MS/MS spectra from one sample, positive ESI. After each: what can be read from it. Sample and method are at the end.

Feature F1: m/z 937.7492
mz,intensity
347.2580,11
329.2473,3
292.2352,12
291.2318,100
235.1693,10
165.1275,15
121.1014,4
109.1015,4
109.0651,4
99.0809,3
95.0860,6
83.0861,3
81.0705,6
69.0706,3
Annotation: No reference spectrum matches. Formula: undetermined. Fragments with one fitting formula: 95.0860 C7H11+, 81.0705 C6H9+. RT = 609 s

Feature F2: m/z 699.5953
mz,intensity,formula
239.0952,9,C9H19O5S+
225.0430,7,
123.0113,7,C3H7O3S+
111.1173,6,C8H15+
105.0702,6,C8H9+
105.0009,100,C3H5O2S+
97.1017,10,C7H13+
89.0603,7,
85.1018,26,C6H13+
83.0862,9,C6H11+
73.0292,13,C3H5O2+
71.0863,31,C5H11+
69.0706,7,C5H9+
57.0708,24,C4H9+
Annotation: Best ion formula, uncertain: C42H83O5S+. This scan alone may not settle the call. Estimated probability 0.69. RT = 610 s.
Possible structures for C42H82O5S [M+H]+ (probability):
- octadecyl 3-(3-octadecoxy-3-oxopropyl)sulfinylpropanoate, CCCCCCCCCCCCCCCCCCOC(=O)CCS(=O)CCC(=O)OCCCCCCCCCCCCCCCCCC 0.17
- none of these 0.83

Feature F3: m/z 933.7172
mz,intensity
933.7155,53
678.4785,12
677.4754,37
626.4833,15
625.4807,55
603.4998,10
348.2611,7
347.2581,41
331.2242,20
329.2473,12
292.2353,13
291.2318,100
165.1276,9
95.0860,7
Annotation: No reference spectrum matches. Formula: undetermined. Fragments with one fitting formula: 95.0860 C7H11+. RT = 612 s

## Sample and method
Organism or sample type: Mus musculus
Mass spectrometer: Q Exactive Plus
Study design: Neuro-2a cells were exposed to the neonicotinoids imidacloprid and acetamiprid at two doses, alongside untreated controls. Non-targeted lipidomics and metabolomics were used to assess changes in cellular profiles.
Treatment: imidacloprid
Strain: Neuro-2a
Material: cells
Study: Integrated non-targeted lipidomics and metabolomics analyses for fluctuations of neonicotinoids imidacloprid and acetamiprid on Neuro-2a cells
